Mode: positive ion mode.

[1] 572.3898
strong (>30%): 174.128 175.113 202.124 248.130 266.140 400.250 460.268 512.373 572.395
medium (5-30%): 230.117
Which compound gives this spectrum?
Mass differences fit C2H4O2 to 512.373. Formula candidates: C27H59NO9P+, score 0.08. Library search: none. Elutes at 488 s.

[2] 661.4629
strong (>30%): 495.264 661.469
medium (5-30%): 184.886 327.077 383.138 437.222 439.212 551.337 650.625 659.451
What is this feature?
Best ion formula, uncertain: C37H66NaO8+. The call may need more than this one scan. Much of the strong signal is not assigned to this ion. Elutes at 492 s.

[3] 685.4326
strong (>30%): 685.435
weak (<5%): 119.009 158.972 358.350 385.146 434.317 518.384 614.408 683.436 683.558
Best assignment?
Best ion formula, uncertain: C42H63NaO4P+. Another ion of the same compound would help confirm this. Elutes at 493 s.

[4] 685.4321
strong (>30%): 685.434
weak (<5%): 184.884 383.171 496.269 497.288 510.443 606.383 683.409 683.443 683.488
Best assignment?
Best ion formula, uncertain: C42H63NaO4P+. Another ion of the same compound would help confirm this. Elutes at 494 s.

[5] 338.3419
strong (>30%): 95.086 [C7H11+] 97.067 [C6H9O+] 97.102 [C7H13+] 107.086 [C8H11+] 109.101 [C8H13+] 111.079 [C7H11O+] 114.092 [C6H12NO+] 121.099 135.117 [C10H15+] 139.112 [C9H15O+]
Identity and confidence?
The ion is C22H44NO+. Likely class: Fatty Acyls. Elutes at 495 s.

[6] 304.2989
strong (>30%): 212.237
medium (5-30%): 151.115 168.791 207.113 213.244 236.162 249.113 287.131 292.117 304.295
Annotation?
Best ion formula, uncertain: C21H38N+. Much of the strong signal is not assigned to this ion. Elutes at 499 s.

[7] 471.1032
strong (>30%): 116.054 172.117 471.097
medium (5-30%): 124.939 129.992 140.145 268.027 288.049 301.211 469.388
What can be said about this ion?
Mass differences fit C8H13NO5 to 268.027. By mass alone: 140.145 C9H18N+. No confident formula. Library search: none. Elutes at 499 s.

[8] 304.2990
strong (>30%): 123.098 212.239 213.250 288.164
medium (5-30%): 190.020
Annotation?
The ion is C21H38N+. Much of the strong signal is not assigned to this ion. Elutes at 501 s.

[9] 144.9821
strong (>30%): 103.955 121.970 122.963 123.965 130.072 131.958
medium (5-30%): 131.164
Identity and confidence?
Likely iron adduct ion: FeC3H7NO2+. Elutes at 502 s.

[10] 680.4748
strong (>30%): 383.144 [C22H24O4P+] 439.203 [C26H32O4P+] 495.268 [C30H40O4P+] 551.328 [C34H48O4P+] 607.388 [C38H56O4P+ (loss of C4H11N)]
medium (5-30%): 440.209 496.279 552.332 608.393 663.452 [C42H64O4P+ (loss of NH3)]
What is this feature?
Likely Tris(2,4-di-tert-butylphenyl)phosphate, CC(C)(C)c1ccc(OP(=O)(Oc2ccc(C(C)(C)C)cc2C(C)(C)C)Oc2ccc(C(C)(C)C)cc2C(C)(C)C)c(C(C)(C)C)c1 (C42H63O4P, [M+NH4]+). Likely class: Organic phosphoric acids and derivatives. Elutes at 502 s.
Chance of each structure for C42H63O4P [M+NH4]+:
Tris(2,4-di-tert-butylphenyl)phosphate, CC(C)(C)c1ccc(OP(=O)(Oc2ccc(C(C)(C)C)cc2C(C)(C)C)Oc2ccc(C(C)(C)C)cc2C(C)(C)C)c(C(C)(C)C)c1 0.82
not listed 0.18

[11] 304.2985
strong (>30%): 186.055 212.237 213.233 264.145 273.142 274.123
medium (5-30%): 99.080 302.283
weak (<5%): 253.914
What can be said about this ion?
[M]+ of C21H38N; a weak lead is Benzododecinium, CCCCCCCCCCCC[N+](C)(C)Cc1ccccc1 or something close to it. Much of the strong signal is not assigned to this ion. Elutes at 502 s.

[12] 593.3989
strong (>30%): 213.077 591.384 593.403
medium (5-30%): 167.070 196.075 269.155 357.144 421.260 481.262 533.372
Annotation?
Best ion formula, uncertain: C32H58NaO8+. This scan alone may not settle the call. Elutes at 502 s.

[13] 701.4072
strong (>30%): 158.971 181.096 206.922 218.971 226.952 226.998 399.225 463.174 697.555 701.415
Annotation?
Best ion formula, uncertain: C42H63KO4P+. Another ion of the same compound would help confirm this. Much of the strong signal is not assigned to this ion. Elutes at 504 s.

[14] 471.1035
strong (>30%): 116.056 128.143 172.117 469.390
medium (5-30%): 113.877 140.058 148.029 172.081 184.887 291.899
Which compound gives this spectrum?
By mass alone: 128.143 C8H18N+. No confident formula. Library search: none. Elutes at 506 s.

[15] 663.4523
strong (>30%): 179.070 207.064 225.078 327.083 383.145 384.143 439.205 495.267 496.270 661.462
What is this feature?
Best ion formula, uncertain: C42H64O4P+. Elutes at 508 s.

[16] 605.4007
strong (>30%): 207.068 [C11H11O4+] 225.077 [C11H13O5+] 493.274 [C25H42NaO8+] 605.405 [C33H58NaO8+ (precursor)]
medium (5-30%): 151.078 161.059 179.072 [C10H11O3+] 197.082 [C10H13O4+] 381.153 [C17H26NaO8+] 545.380 [C31H54NaO6+ (loss of C2H4O2)]
Annotation?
Ion C33H58NaO8+, likely [M+Na]+ of C33H58O8; structure open. Elutes at 510 s.

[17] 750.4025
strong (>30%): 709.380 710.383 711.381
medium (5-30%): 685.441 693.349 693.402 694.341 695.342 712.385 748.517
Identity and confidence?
Formula candidates: C46H56NO8+, score 0.13. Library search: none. Elutes at 510 s.

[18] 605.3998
strong (>30%): 161.060 [C10H9O2+] 179.071 [C10H11O3+] 207.066 [C11H11O4+] 225.077 545.382 [C31H54NaO6+ (loss of C2H4O2)] 605.403 [C33H58NaO8+ (precursor)]
medium (5-30%): 133.067 [C9H9O+] 189.055 433.256 [C23H38NaO6+] 493.278 [C25H42NaO8+]
Identity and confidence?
Best ion formula, uncertain: C33H58NaO8+. Elutes at 511 s.

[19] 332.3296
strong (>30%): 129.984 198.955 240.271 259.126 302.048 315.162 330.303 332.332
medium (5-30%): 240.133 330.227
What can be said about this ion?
[M]+ of C23H42N; a weak lead is Benzyl-dimethyl-tetradecylammonium, CCCCCCCCCCCCCC[N+](C)(C)Cc1ccccc1 or something close to it. Much of the strong signal is not assigned to this ion. Elutes at 512 s.

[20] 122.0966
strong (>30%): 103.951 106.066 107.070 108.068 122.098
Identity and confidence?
The ion is C8H12N+. This scan alone may not settle the call. Elutes at 513 s.

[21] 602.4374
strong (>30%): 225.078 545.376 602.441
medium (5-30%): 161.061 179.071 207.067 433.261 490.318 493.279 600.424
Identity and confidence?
Formula candidates: C36H60NO6+, score 0.33. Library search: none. Elutes at 513 s.

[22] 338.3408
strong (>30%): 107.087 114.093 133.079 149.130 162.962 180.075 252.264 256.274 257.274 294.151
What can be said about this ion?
By mass alone: 107.087 C8H11+. Formula candidates: C22H44NO+, score 0.18. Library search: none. Elutes at 516 s.

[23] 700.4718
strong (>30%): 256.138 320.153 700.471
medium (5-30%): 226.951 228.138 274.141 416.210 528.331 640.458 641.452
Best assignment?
Mass differences fit C2H4O2 to 640.458. No confident formula. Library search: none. Elutes at 517 s.

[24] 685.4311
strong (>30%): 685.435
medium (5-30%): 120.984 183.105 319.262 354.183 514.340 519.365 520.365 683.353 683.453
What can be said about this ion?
Best ion formula, uncertain: C42H63NaO4P+. Another ion of the same compound would help confirm this. Elutes at 517 s.

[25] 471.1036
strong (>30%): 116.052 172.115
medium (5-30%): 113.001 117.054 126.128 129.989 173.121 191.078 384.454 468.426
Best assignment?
By mass alone: 126.128 C8H16N+, 117.054 C5H9O3+. Formula candidates: C14H25N4O10P2+, score 0.18. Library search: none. Elutes at 517 s.

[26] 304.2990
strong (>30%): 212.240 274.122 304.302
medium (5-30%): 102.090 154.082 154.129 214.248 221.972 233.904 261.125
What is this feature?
Best ion formula, uncertain: C21H38N+. Much of the strong signal is not assigned to this ion. Elutes at 517 s.

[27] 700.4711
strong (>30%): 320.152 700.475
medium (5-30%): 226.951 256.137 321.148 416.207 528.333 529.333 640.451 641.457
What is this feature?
Mass differences fit C2H4O2 to 640.451. No confident formula. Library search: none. Elutes at 518 s.

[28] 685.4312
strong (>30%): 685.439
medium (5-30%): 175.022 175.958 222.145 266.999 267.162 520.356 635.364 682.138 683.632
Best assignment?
The ion is C42H63NaO4P+. Another ion of the same compound would help confirm this. Elutes at 519 s.

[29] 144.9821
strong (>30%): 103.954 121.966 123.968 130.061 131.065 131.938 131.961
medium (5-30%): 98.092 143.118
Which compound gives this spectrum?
Likely iron adduct ion: FeC3H7NO2+. This scan alone may not settle the call. Elutes at 520 s.

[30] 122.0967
strong (>30%): 106.066 [C7H8N+ (loss of CH4)] 107.072
medium (5-30%): 120.082 122.095 [C8H12N+ (precursor)]
Which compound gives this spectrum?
Tentatively N,N-Dimethylaniline, CN(C)c1ccccc1 (C8H11N, [M+H]+). Likely class: Pyridines and derivatives. Elutes at 520 s.
Chance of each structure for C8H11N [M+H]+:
N,N-Dimethylaniline, CN(C)c1ccccc1 0.59
2,4,6-Trimethylpyridine, Cc1cc(C)nc(C)c1 0.05
not listed 0.36

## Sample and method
MS platform: maXis
Study design: Spectral library of NIH Natural Product Library compounds, each acquired as a single pure compound at 10 µM in methanol by LC-MS/MS. There is no biological comparison; the runs serve as reference spectra.
Method: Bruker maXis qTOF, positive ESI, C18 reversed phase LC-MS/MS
Run type: standard
Material: natural product library compound MLS001142796
Data set: NIH Natural Products Library
MassIVE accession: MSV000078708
